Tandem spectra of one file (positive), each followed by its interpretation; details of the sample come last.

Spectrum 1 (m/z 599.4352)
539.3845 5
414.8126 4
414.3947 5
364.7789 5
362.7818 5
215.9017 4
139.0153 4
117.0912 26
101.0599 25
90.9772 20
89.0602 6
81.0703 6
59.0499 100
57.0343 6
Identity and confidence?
Tentatively CC(O)COC(C)COC(C)COC(C)COC(C)COCC(C)OCC(C)OCC(C)OCC(C)OCC(C)O or a related isomer (C30H62O11, [M+H]+). Likely class: Organooxygen compounds. RT = 2863 s.
Candidates for C30H62O11 [M+H]+, with the chance of each: PPG (10), CC(O)COC(C)COC(C)COC(C)COC(C)COC(C)COC(C)COC(C)COC(C)COC(C)CO, p=30%; CC(O)COC(C)COC(C)COC(C)COC(C)COCC(C)OCC(C)OCC(C)OCC(C)OCC(C)O, p=13%; something else, p=57%

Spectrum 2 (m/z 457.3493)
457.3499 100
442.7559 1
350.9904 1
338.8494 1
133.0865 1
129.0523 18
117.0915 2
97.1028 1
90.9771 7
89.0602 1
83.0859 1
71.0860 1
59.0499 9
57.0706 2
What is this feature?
Fragments with one fitting formula: 117.0915 C6H13O2+, 89.0602 C4H9O2+, 83.0859 C6H11+, 71.0860 C5H11+, 57.0706 C4H9+. No confident formula. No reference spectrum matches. RT = 2873 s

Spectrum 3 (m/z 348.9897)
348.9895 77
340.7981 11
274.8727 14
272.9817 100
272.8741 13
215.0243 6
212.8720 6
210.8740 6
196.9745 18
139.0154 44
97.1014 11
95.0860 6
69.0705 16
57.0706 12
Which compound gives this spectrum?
Fragment formulas: 97.1014 C7H13+, 95.0860 C7H11+, 69.0705 C5H9+, 57.0706 C4H9+. Composition C9H18Cl3NaO4P+; not identified further. RT = 2877 s

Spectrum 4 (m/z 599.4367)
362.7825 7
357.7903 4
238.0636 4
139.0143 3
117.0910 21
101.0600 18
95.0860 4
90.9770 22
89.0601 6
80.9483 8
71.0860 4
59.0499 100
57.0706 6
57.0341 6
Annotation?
Tentatively CC(O)COC(C)COC(C)COC(C)COC(C)COCC(C)OCC(C)OCC(C)OCC(C)OCC(C)O or a related isomer (C30H62O11, [M+H]+). Likely class: Organooxygen compounds. RT = 2876 s.
Candidates for C30H62O11 [M+H]+, with the chance of each: PPG (10), CC(O)COC(C)COC(C)COC(C)COC(C)COC(C)COC(C)COC(C)COC(C)COC(C)CO, p=30%; CC(O)COC(C)COC(C)COC(C)COC(C)COCC(C)OCC(C)OCC(C)OCC(C)OCC(C)O, p=13%; something else, p=57%

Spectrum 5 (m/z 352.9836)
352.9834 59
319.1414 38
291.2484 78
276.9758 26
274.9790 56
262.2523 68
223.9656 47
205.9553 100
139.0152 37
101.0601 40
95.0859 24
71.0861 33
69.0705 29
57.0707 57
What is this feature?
Fragments with one fitting formula: 101.0601 C5H9O2+, 95.0859 C7H11+, 71.0861 C5H11+, 69.0705 C5H9+. No confident formula. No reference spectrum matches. RT = 2877 s

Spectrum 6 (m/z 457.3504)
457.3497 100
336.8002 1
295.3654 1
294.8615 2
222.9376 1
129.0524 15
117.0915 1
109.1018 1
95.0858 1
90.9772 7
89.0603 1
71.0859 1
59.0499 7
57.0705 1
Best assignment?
Fragments with one fitting formula: 117.0915 C6H13O2+, 95.0858 C7H11+, 89.0603 C4H9O2+, 59.0499 C3H7O+, 57.0705 C4H9+. No confident formula. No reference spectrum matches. RT = 2879 s

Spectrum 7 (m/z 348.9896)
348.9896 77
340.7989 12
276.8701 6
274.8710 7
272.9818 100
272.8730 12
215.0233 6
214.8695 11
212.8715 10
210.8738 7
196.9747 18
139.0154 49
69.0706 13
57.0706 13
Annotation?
Composition C9H18Cl3NaO4P+; not identified further. RT = 2866 s

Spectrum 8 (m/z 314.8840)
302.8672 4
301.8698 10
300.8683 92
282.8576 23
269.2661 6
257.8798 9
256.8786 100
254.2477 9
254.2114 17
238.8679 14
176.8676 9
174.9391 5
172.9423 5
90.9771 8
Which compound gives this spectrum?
Reads as inorganic or metal-containing ion. RT = 2866 s

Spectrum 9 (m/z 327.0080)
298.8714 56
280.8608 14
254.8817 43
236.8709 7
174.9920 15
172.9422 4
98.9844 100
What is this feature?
Best ion formula, uncertain: C9H19Cl3O4P+. RT = 2872 s.
Candidates for C9H18Cl3O4P [M+H]+, with the chance of each: Tris(1-chloro-2-propyl)phosphate, CC(CCl)OP(=O)(OC(C)CCl)OC(C)CCl, p=22%; something else, p=78%

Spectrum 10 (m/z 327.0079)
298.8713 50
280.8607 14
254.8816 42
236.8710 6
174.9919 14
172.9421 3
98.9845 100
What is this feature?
Best ion formula, uncertain: C9H19Cl3O4P+. Likely class: Organic phosphoric acids and derivatives. RT = 2865 s.
Candidates for C9H18Cl3O4P [M+H]+, with the chance of each: Tris(1-chloro-2-propyl)phosphate, CC(CCl)OP(=O)(OC(C)CCl)OC(C)CCl, p=22%; something else, p=78%

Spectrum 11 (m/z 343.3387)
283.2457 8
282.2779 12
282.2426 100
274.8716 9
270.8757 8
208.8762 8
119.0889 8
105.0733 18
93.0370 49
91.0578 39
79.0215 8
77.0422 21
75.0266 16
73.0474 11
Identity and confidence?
No confident formula. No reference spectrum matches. RT = 2870 s

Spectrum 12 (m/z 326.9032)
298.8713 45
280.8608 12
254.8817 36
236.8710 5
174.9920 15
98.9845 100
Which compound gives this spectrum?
Reads as inorganic or metal-containing ion. RT = 2866 s

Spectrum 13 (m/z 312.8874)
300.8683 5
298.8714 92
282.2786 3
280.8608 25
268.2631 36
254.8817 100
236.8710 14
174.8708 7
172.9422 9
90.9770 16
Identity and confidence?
Reads as inorganic or metal-containing ion. RT = 2866 s

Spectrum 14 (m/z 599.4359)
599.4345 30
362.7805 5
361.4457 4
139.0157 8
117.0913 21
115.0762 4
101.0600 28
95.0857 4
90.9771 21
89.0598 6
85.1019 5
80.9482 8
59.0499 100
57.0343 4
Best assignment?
Assigned ions: 117.0913 C6H13O2+, 101.0600 C5H9O2+, 95.0857 C7H11+, 89.0598 C4H9O2+, 85.1019 C6H13+, 59.0499 C3H7O+. Tentatively CC(O)COC(C)COC(C)COC(C)COC(C)COCC(C)OCC(C)OCC(C)OCC(C)OCC(C)O or a related isomer (C30H62O11, [M+H]+). RT = 2870 s.
Candidates for C30H62O11 [M+H]+, with the chance of each: PPG (10), CC(O)COC(C)COC(C)COC(C)COC(C)COC(C)COC(C)COC(C)COC(C)COC(C)CO, p=30%; CC(O)COC(C)COC(C)COC(C)COC(C)COCC(C)OCC(C)OCC(C)OCC(C)OCC(C)O, p=13%; something else, p=57%

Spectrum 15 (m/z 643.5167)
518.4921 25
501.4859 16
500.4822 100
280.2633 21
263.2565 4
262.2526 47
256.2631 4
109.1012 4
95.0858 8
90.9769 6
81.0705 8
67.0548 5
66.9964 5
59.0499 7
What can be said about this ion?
Tentatively CCCCCCCCCC=CCCC=CC(O)C(COP(=O)(O)CCN)NC(=O)CCCCCCCCCCCCCCC or a related isomer (C36H71N2O5P, [M+H]+). Likely class: Sphingolipids. RT = 2869 s.
Candidates for C36H71N2O5P [M+H]+, with the chance of each: CCCCCCCCCC=CCCC=CC(O)C(COP(=O)(O)CCN)NC(=O)CCCCCCCCCCCCCCC, p=38%; something else, p=62%

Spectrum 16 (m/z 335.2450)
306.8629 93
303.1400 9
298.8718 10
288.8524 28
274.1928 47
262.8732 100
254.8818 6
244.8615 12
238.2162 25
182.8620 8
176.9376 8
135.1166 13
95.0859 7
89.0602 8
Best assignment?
Fragments with one fitting formula: 95.0859 C7H11+, 89.0602 C4H9O2+. No confident formula. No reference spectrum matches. RT = 2871 s

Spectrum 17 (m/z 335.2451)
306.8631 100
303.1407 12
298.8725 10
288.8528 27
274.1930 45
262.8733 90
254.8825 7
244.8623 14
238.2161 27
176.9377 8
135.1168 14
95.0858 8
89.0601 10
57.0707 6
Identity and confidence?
Fragments with one fitting formula: 135.1168 C10H15+, 95.0858 C7H11+, 89.0601 C4H9O2+. No confident formula. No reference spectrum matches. RT = 2865 s

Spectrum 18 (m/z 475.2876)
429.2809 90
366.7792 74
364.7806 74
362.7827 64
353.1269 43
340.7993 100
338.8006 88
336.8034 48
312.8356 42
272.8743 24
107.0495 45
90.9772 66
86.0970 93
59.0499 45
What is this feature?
Fragments with one fitting formula: 107.0495 C7H7O+, 86.0970 C5H12N+. No confident formula. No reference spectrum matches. RT = 2869 s

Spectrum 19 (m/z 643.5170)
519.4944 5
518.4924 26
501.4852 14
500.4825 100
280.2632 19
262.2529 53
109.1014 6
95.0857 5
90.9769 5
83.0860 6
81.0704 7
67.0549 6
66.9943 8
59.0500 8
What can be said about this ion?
Fragments: 500.4825 C34H62NO+, 262.2529 C18H32N+, 109.1014 C8H13+, 83.0860 C6H11+, 81.0704 C6H9+, 59.0500 C3H7O+. Tentatively CCCCCCCCCC=CCCC=CC(O)C(COP(=O)(O)CCN)NC(=O)CCCCCCCCCCCCCCC or a related isomer (C36H71N2O5P, [M+H]+). Likely class: Sphingolipids. RT = 2864 s.
Candidates for C36H71N2O5P [M+H]+, with the chance of each: CCCCCCCCCC=CCCC=CC(O)C(COP(=O)(O)CCN)NC(=O)CCCCCCCCCCCCCCC, p=38%; something else, p=62%

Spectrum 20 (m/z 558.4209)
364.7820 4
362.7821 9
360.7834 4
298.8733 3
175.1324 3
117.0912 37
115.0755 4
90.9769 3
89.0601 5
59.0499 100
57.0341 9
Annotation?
Tentatively PPG (9), CC(O)COC(C)COC(C)COC(C)COC(C)COC(C)COC(C)COC(C)COC(C)CO (C27H56O10, [M+NH4]+). Likely class: Organooxygen compounds. RT = 2875 s.
Candidates for C27H56O10 [M+NH4]+, with the chance of each: PPG (9), CC(O)COC(C)COC(C)COC(C)COC(C)COC(C)COC(C)COC(C)COC(C)CO, p=57%; something else, p=43%

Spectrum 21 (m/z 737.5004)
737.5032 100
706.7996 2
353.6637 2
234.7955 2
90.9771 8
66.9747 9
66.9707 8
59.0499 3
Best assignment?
Composition C36H74NaO13+; not identified further. Another ion of the same compound would help confirm this. RT = 2878 s

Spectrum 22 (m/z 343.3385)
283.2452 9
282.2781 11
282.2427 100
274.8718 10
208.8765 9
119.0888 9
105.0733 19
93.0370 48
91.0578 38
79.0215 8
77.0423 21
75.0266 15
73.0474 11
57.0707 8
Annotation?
No confident formula. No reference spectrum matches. RT = 2875 s

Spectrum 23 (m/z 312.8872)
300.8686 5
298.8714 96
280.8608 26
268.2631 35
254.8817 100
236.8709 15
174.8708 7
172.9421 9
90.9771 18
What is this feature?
Reads as inorganic or metal-containing ion. RT = 2873 s

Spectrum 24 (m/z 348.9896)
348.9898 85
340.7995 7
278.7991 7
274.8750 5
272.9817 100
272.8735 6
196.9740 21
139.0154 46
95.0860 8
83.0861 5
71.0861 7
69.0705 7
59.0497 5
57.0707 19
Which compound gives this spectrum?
Composition C9H18Cl3NaO4P+; not identified further. RT = 2871 s

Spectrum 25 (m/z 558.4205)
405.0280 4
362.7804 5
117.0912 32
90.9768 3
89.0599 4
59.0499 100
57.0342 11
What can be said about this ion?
Tentatively PPG (9), CC(O)COC(C)COC(C)COC(C)COC(C)COC(C)COC(C)COC(C)COC(C)CO (C27H56O10, [M+NH4]+). Likely class: Organooxygen compounds. RT = 2869 s.
Candidates for C27H56O10 [M+NH4]+, with the chance of each: PPG (9), CC(O)COC(C)COC(C)COC(C)COC(C)COC(C)COC(C)COC(C)COC(C)CO, p=58%; something else, p=42%

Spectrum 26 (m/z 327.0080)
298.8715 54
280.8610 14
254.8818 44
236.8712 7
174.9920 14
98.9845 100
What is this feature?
Best ion formula, uncertain: C9H19Cl3O4P+. Likely class: Organic phosphoric acids and derivatives. RT = 2878 s.
Candidates for C9H18Cl3O4P [M+H]+, with the chance of each: Tris(1-chloro-2-propyl)phosphate, CC(CCl)OP(=O)(OC(C)CCl)OC(C)CCl, p=22%; something else, p=78%

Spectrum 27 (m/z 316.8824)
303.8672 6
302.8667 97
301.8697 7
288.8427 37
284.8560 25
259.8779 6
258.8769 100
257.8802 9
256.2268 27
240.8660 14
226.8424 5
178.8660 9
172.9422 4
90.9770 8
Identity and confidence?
Reads as inorganic or metal-containing ion. RT = 2877 s

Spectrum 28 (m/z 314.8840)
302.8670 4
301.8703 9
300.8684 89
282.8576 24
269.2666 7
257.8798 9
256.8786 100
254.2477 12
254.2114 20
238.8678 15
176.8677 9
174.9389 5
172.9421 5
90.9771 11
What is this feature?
Reads as inorganic or metal-containing ion. RT = 2873 s

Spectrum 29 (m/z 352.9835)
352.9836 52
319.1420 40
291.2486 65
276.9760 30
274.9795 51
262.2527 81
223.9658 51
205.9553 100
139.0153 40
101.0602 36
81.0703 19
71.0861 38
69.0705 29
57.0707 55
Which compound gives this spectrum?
Fragments with one fitting formula: 101.0602 C5H9O2+, 81.0703 C6H9+, 71.0861 C5H11+, 69.0705 C5H9+. No confident formula. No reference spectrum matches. RT = 2862 s

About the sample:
Organism or sample type: Bathymodiolus gladius
Instrument: Q Exactive
Preparation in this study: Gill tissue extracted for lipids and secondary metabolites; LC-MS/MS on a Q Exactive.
Sample metadata: material: gill tissue
Data set: Bathymodiolus comp
MassIVE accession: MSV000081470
